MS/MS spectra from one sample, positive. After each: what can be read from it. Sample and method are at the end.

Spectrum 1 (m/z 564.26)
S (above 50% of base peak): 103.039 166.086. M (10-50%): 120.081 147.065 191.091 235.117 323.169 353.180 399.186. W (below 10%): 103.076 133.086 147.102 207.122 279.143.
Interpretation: Small ions: 120.081 C8H10N+, 103.039 C4H7O3+. Often a marker: 120.081 (phenylalanine immonium); isomers are possible. No confident formula. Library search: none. Retention 0.9 min.

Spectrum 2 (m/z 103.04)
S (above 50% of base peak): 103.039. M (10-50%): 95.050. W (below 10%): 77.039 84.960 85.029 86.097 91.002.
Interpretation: Small ions: 85.029 C4H5O2+. No confident formula. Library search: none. Retention 1.1 min.

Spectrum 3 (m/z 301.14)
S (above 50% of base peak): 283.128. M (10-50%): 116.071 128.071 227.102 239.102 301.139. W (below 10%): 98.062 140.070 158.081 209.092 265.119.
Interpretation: Small ions: 116.071 C5H10NO2+. No confident formula. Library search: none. Retention 1.0 min.

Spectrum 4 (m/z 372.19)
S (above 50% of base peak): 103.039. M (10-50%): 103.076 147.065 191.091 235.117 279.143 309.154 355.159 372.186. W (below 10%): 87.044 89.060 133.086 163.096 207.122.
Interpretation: Small ions: 103.039 C4H7O3+, 87.044 C4H7O2+. No confident formula. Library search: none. Retention 1.0 min.

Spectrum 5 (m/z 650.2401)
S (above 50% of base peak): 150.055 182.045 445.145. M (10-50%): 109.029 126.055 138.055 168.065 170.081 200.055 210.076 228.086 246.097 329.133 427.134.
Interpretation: No confident formula. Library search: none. Retention 1.7 min.

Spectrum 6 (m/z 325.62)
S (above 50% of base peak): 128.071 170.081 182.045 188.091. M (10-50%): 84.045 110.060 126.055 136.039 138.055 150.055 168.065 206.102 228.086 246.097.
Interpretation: Small ions: 84.045 C4H6NO+. Often a marker: 84.045 (glutamate or glutamine fragment); isomers are possible. No confident formula. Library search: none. Retention 1.7 min.

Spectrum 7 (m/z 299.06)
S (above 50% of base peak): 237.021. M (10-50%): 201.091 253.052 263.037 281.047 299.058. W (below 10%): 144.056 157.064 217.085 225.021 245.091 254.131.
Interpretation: No confident formula. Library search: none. Retention 1.9 min.

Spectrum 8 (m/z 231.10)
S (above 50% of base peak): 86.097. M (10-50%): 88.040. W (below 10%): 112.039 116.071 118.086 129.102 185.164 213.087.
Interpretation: Small ions: 86.097 C5H12N+. Often a marker: 86.097 (leucine or isoleucine immonium); isomers are possible. No confident formula. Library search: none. Retention 1.3 min.

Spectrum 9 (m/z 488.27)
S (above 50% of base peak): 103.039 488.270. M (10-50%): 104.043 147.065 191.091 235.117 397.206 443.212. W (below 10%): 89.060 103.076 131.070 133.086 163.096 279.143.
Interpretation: Small ions: 103.039 C4H7O3+, 89.060 C4H9O2+. No confident formula. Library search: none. Retention 1.7 min.

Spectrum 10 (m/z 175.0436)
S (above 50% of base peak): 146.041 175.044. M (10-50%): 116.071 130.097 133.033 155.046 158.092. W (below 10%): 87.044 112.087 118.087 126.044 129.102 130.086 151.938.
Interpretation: No confident formula. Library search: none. Retention 1.2 min.

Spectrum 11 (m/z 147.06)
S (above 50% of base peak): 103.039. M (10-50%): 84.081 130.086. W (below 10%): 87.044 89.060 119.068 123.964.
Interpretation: Small ions: 84.081 C5H10N+. Often a marker: 84.081 (lysine or pipecolate immonium); isomers are possible. No confident formula. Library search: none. Retention 2.0 min.

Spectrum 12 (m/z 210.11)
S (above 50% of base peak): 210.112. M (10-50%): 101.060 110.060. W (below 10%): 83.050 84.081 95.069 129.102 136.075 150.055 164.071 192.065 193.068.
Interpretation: No confident formula. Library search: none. Retention 0.9 min.

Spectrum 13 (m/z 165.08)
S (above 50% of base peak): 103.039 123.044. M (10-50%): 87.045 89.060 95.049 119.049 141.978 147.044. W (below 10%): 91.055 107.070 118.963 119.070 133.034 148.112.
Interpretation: No confident formula. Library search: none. Retention 1.1 min.

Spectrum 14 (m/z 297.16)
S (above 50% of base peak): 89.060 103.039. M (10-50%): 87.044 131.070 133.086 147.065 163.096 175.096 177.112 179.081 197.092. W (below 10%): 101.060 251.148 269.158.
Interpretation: Likely magnesium adduct ion: MgC17H23NO2+. Confidence 0.78. Retention 1.2 min.

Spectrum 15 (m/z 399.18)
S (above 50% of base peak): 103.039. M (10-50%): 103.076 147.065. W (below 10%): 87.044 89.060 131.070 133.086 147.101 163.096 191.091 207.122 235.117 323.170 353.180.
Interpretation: Small ions: 103.039 C4H7O3+, 89.060 C4H9O2+, 87.044 C4H7O2+. No confident formula. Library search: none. Retention 1.9 min.

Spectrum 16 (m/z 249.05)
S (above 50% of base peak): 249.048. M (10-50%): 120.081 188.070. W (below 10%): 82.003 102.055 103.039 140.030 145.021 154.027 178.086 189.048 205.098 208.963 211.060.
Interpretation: Small ions: 103.039 C4H7O3+, 102.055 C4H8NO2+. No confident formula. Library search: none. Retention 2.0 min.

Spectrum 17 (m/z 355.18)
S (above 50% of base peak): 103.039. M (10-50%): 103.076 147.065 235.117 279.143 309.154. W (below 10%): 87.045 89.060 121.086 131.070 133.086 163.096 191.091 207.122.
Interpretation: Small ions: 103.039 C4H7O3+, 87.045 C4H7O2+. No confident formula. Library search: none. Retention 2.0 min.

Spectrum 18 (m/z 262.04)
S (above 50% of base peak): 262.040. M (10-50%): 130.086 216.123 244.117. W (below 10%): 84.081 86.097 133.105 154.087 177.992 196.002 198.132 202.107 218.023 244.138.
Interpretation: Small ions: 84.081 C5H10N+. Often a marker: 84.081 (lysine or pipecolate immonium); isomers are possible. No confident formula. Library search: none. Retention 1.1 min.

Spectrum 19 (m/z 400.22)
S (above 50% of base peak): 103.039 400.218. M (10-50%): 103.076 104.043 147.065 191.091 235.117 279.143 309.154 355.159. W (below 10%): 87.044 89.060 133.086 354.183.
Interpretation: Small ions: 103.039 C4H7O3+, 89.060 C4H9O2+, 87.044 C4H7O2+. No confident formula. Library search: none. Retention 1.7 min.

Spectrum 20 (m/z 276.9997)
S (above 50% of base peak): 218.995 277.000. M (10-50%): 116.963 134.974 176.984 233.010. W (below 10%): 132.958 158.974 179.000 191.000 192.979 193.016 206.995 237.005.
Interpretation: Likely iron adduct ion: FeC8H13O7+. Confidence 0.90. Retention 1.1 min.

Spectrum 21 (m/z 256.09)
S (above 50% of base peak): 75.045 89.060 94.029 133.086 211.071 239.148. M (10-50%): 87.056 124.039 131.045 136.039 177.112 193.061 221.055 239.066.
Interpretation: Small ions: 89.060 C4H9O2+, 87.056 C3H7N2O+, 75.045 C3H7O2+. Often a marker: 89.060 (polyethylene glycol unit); isomers are possible. No confident formula. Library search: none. Retention 1.5 min.

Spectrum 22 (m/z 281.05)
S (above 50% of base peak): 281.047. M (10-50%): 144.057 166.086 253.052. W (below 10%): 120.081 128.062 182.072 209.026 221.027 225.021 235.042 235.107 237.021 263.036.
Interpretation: No confident formula. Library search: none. Retention 2.1 min.

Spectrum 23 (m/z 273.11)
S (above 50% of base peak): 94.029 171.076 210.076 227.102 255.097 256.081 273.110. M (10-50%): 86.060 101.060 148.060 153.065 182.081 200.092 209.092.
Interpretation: Small ions: 86.060 C4H8NO+. No confident formula. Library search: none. Retention 1.3 min.

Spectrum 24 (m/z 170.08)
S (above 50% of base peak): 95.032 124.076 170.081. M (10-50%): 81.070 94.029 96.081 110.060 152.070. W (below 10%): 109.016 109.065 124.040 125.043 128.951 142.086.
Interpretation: Small ions: 96.081 C6H10N+, 81.070 C6H9+. No confident formula. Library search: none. Retention 1.5 min.

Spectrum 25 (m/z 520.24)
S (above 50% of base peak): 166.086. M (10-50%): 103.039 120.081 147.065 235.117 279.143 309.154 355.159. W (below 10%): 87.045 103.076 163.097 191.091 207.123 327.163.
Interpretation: Small ions: 120.081 C8H10N+, 103.039 C4H7O3+. Often a marker: 120.081 (phenylalanine immonium); isomers are possible. No confident formula. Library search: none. Retention 1.0 min.

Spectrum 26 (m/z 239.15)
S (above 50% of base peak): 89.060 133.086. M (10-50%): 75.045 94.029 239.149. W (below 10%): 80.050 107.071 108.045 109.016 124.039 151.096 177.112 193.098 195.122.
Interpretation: Small ions: 89.060 C4H9O2+, 75.045 C3H7O2+. Often a marker: 89.060 (polyethylene glycol unit); isomers are possible. No confident formula. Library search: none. Retention 1.5 min.

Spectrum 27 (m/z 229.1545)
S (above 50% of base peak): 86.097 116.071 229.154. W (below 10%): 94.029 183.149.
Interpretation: Small ions: 116.071 C5H10NO2+, 86.097 C5H12N+. Often a marker: 86.097 (leucine or isoleucine immonium); isomers are possible. No confident formula. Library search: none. Retention 1.4 min.

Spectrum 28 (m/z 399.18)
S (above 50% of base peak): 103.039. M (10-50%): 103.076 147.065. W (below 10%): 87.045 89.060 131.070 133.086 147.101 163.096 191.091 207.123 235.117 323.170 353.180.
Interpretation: Small ions: 103.039 C4H7O3+, 89.060 C4H9O2+, 87.045 C4H7O2+. No confident formula. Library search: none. Retention 0.9 min.

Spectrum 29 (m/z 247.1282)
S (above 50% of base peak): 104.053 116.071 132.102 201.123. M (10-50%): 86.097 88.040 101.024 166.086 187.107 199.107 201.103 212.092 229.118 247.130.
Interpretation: Small ions: 116.071 C5H10NO2+, 101.024 C4H5O3+, 88.040 C3H6NO2+, 86.097 C5H12N+. Often a marker: 86.097 (leucine or isoleucine immonium); isomers are possible. No confident formula. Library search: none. Retention 1.4 min.

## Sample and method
Organism or sample type: Homo sapiens
MS platform: Q Exactive
Material: feces
Method: Q Exactive
Dataset: AMG SeedGrant
Keywords: fecal, American gut, uk gut
